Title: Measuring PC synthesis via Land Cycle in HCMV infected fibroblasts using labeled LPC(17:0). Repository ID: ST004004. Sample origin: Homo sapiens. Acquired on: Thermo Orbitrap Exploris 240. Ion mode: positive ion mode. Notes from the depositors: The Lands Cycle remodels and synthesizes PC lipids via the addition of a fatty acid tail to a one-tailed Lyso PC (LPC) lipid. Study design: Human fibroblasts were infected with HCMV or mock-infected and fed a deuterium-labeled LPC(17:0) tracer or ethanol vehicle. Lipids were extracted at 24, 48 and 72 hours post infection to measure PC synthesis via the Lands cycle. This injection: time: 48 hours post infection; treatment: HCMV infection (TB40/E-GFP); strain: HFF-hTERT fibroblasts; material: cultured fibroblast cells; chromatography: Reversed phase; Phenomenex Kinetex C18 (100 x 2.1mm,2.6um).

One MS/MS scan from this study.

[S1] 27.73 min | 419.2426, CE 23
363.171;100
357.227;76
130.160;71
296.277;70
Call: Tentative composition C24H35O6+. Another ion of the same compound would help confirm this. Some main peaks are unassigned, so the spectrum may be mixed. The spectrum may be mixed.
